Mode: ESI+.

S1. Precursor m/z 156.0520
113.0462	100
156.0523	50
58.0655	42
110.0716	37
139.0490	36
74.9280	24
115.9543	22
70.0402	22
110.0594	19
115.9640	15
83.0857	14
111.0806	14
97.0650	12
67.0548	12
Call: Tentative composition C4H6N5O2+. This spectrum alone may not be enough to confirm it. The spectrum may be mixed. RT = 24.0 min CE 40.

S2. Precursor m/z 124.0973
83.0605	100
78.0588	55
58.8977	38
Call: Tentative composition C4H14NO3+. This ion alone may not settle the call. RT = 24.0 min CE 40.

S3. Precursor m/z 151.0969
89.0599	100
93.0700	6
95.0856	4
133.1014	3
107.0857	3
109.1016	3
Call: [M+H]+ of C6H14O4; a weak lead is Triethylene glycol, OCCOCCOCCO or something close to it. Class: Organooxygen compounds. Estimated probability 0.51. RT = 24.0 min CE 40.
Peaks:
m/z 89.0599 C4H9O2+
Candidates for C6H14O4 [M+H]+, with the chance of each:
45% Triethylene glycol, OCCOCCOCCO
55% other

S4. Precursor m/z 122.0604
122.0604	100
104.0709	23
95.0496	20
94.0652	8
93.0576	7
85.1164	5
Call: Ion C7H8NO+, likely [M+H]+ of C7H7NO; structure open. Estimated probability 0.78. The spectrum may be mixed. RT = 24.0 min CE 40.
Peaks:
m/z 93.0576 C6H7N+•
m/z 94.0652 C6H8N+
m/z 95.0496 C6H7O+
m/z 122.0604 C7H8NO+ precursor
Candidates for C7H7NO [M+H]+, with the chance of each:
48% Formanilide, O=CNc1ccccc1
23% 4-Aminobenzaldehyde, Nc1ccc(C=O)cc1
11% 4H-azepine-5-carbaldehyde, O=CC1=CC=NC=CC1
18% other

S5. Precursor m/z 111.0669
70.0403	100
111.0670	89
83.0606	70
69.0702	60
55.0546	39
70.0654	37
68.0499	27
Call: The ion is C4H7N4+. The spectrum may be mixed. RT = 24.0 min CE 40.

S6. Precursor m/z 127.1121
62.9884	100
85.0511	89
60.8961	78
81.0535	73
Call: The ion is C8H15O+. The spectrum may be mixed. RT = 24.0 min CE 40.

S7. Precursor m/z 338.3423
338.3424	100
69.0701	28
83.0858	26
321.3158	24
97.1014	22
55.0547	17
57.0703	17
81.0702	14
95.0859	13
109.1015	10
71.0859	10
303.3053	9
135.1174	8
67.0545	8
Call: Ion C22H44NO+, likely [M+H]+ of C22H43NO; structure open. Estimated probability 0.94. RT = 24.0 min CE 40.
Peaks:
m/z 55.0547 C4H7+
m/z 57.0703 C4H9+
m/z 67.0545 C5H7+
m/z 69.0701 C5H9+
m/z 71.0859 C5H11+
m/z 81.0702 C6H9+
m/z 83.0858 C6H11+
m/z 95.0859 C7H11+
m/z 97.1014 C7H13+
m/z 109.1015 C8H13+
m/z 135.1174 C10H15+
m/z 303.3053 C22H39+
m/z 321.3158 C22H41O+
m/z 338.3424 C22H44NO+ precursor

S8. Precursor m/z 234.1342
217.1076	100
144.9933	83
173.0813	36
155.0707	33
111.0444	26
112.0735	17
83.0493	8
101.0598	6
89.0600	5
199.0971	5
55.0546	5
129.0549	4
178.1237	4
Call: Likely Lactone G (AA-DEG), O=C1CCCCC(=O)OCCOCCO1 or a close isomer (C10H16O5, [M+NH4]+). Estimated probability 0.76. RT = 24.0 min CE 40.
Peaks:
m/z 55.0546 C4H7+
m/z 83.0493 C5H7O+
m/z 89.0600 C4H9O2+
m/z 101.0598 C5H9O2+
m/z 111.0444 C6H7O2+
m/z 155.0707 C8H11O3+
m/z 173.0813 C8H13O4+
m/z 199.0971 C10H15O4+
m/z 217.1076 C10H17O5+
Candidates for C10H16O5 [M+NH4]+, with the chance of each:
39% Lactone G (AA-DEG), O=C1CCCCC(=O)OCCOCCO1
3% 9,10-dimethyl-1,4,7-trioxacycloundecane-8,11-dione, CC1C(=O)OCCOCCOC(=O)C1C
58% other

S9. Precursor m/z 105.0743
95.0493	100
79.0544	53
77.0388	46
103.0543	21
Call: Tentative composition C4H10NO2+. What was isolated is the M+1 isotope of that ion. The spectrum may be mixed. RT = 24.0 min CE 40.

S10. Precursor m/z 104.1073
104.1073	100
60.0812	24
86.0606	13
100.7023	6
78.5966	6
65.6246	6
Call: Likely Choline, C[N+](C)(C)CCO or a close isomer (C5H14NO, [M]+). The spectrum may be mixed. RT = 24.1 min CE 40.

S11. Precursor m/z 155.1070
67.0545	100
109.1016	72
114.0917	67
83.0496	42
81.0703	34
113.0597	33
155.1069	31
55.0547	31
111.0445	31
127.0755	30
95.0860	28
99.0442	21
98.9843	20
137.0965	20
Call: Ion C9H15O2+, likely [M+H]+ of C9H14O2; structure open. Estimated probability 0.90. The spectrum may be mixed. RT = 24.1 min CE 40.
Peaks:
m/z 55.0547 C4H7+
m/z 67.0545 C5H7+
m/z 81.0703 C6H9+
m/z 83.0496 C5H7O+
m/z 95.0860 C7H11+
m/z 99.0442 C5H7O2+
m/z 109.1016 C8H13+
m/z 111.0445 C6H7O2+
m/z 113.0597 C6H9O2+
m/z 127.0755 C7H11O2+
m/z 137.0965 C9H13O+
m/z 155.1069 C9H15O2+ precursor

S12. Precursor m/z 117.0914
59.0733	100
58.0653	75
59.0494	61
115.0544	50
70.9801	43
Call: Tentative composition C6H13O2+. Much of the strong signal is not assigned to this ion. RT = 24.1 min CE 40.

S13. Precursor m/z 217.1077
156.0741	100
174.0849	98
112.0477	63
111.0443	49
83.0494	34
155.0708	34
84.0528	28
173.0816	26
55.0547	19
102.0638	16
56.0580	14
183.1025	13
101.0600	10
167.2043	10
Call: Tentative composition C10H17O5+. This ion alone may not settle the call. Much of the strong signal is not assigned to this ion. RT = 24.1 min CE 40.

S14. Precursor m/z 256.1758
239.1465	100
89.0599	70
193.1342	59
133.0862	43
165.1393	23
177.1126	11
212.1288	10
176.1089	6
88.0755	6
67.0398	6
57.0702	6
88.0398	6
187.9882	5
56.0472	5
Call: Tentative composition C10H26NO6+. This spectrum alone may not be enough to confirm it. RT = 24.1 min CE 40.

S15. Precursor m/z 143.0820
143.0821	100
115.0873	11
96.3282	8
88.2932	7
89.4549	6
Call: The ion is C6H11N2O2+. A better scan would help confirm this. The spectrum may be mixed. RT = 24.1 min CE 40.

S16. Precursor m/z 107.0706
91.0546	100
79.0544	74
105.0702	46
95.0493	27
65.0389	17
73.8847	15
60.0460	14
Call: Tentative composition C4H11O3+. A better scan would help confirm this. RT = 24.1 min CE 40.

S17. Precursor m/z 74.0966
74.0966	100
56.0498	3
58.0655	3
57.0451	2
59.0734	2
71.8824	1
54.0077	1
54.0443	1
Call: Tentative composition C4H12N+. A better scan would help confirm this. The spectrum may be mixed. RT = 24.1 min CE 40.

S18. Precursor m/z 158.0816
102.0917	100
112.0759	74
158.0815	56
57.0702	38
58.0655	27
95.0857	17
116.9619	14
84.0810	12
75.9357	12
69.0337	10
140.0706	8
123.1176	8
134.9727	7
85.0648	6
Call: Ion C7H12NO3+, likely [M+H]+ of C7H11NO3; structure open. Estimated probability 0.78. The spectrum may be mixed. RT = 24.1 min CE 40.
Peaks:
m/z 57.0702 C4H9+
m/z 58.0655 C3H8N+
m/z 69.0337 C4H5O+
m/z 84.0810 C5H10N+
m/z 85.0648 C5H9O+
m/z 102.0917 C5H12NO+
m/z 112.0759 C6H10NO+
m/z 140.0706 C7H10NO2+
m/z 158.0815 C7H12NO3+ precursor

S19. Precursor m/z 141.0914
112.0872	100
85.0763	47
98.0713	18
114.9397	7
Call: Ion C8H13O2+, likely [M+H]+ of C8H12O2; structure open. The spectrum may be mixed. RT = 24.1 min CE 40.

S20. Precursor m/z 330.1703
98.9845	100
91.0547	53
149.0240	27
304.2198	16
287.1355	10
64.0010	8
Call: Tentative composition C19H24NO4+. Much of the strong signal is not assigned to this ion. RT = 24.1 min CE 40.

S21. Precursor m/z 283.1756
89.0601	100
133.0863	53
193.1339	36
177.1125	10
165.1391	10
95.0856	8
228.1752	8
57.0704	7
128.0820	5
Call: [M+H]+ of C12H26O7; best candidate, uncertain: Hexaethylene glycol, OCCOCCOCCOCCOCCOCCO. Estimated probability 0.62. RT = 24.1 min CE 40.
Peaks:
m/z 57.0704 C4H9+
m/z 89.0601 C4H9O2+
m/z 95.0856 C7H11+
m/z 133.0863 C6H13O3+
m/z 177.1125 C8H17O4+
Candidates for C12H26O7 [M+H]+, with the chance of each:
62% Hexaethylene glycol, OCCOCCOCCOCCOCCOCCO
38% other

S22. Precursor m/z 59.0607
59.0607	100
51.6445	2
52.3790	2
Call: Tentative composition C2H7N2+. Possibly formed in the source. RT = 24.1 min CE 40.

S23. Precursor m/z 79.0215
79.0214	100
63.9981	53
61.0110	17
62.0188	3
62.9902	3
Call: Likely Dimethyl sulfoxide, C[S+](C)[O-] or a close isomer (C2H6OS, [M+H]+). Estimated probability 0.87. RT = 24.1 min CE 40.
Peaks:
m/z 61.0110 C2H5S+
m/z 62.9902 CH3OS+
m/z 79.0214 C2H7OS+ precursor
Candidates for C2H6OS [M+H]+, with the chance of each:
45% Dimethyl sulfoxide, C[S+](C)[O-]
55% other

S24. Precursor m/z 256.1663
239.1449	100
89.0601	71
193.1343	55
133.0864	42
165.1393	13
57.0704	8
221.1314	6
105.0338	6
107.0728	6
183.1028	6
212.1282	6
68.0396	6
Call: Tentative composition C12H22N3O3+. This ion alone may not settle the call. Estimated probability 0.69. The spectrum may be mixed. RT = 24.1 min CE 40.
Peaks:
m/z 57.0704 C4H9+
m/z 105.0338 C7H5O+
m/z 165.1393 C10H17N2+
m/z 183.1028 C10H15O3+
m/z 193.1343 C11H17N2O+
m/z 212.1282 C11H18NO3+

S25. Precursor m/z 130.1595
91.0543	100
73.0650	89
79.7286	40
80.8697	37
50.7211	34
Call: Tentative composition C8H20N+. Much of the strong signal is not assigned to this ion. RT = 24.1 min CE 40.

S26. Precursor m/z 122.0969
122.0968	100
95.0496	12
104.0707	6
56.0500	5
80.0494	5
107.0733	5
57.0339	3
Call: Tentative composition C8H12N+. A better scan would help confirm this. The spectrum may be mixed. RT = 24.1 min CE 40.

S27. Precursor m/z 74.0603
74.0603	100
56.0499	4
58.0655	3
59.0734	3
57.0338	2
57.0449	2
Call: Ion C3H8NO+, likely [M+H]+ of C3H7NO; structure open. The spectrum may be mixed. RT = 24.1 min CE 40.

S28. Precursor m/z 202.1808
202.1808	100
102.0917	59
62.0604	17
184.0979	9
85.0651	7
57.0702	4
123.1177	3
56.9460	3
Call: [M+H]+ of C11H23NO2; a weak lead is 4-Hydroxy-1-(2-hydroxyethyl)-2,2,6,6-tetramethylpiperidine, CC1(C)CC(O)CC(C)(C)N1CCO or something close to it. Estimated probability 0.52. RT = 24.2 min CE 40.
Peaks:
m/z 57.0702 C4H9+
m/z 62.0604 C2H8NO+
m/z 85.0651 C5H9O+
m/z 102.0917 C5H12NO+
m/z 123.1177 C9H15+
m/z 202.1808 C11H24NO2+ precursor
Candidates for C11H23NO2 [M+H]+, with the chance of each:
39% 4-Hydroxy-1-(2-hydroxyethyl)-2,2,6,6-tetramethylpiperidine, CC1(C)CC(O)CC(C)(C)N1CCO
4% 1-(2-hydroxyethyl)-2,2,5,6-tetramethylpiperidin-4-ol, CC1C(O)CC(C)(C)N(CCO)C1C
4% 1-(2-hydroxyethyl)-2,2,5,5-tetramethylpiperidin-4-ol, CC1(C)CN(CCO)C(C)(C)CC1O
53% other

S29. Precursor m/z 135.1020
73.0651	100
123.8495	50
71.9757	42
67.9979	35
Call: Ion C6H15O3+, likely [M+H]+ of C6H14O3; structure open. Much of the strong signal is not assigned to this ion. RT = 24.2 min CE 40.

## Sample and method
MS platform: Thermo Q Exactive HF-X Orbitrap
Study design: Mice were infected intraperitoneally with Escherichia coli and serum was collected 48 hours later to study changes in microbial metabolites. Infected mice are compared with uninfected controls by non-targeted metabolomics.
Run type: pooled QC
Method: positive ion data-dependent MS/MS
Sample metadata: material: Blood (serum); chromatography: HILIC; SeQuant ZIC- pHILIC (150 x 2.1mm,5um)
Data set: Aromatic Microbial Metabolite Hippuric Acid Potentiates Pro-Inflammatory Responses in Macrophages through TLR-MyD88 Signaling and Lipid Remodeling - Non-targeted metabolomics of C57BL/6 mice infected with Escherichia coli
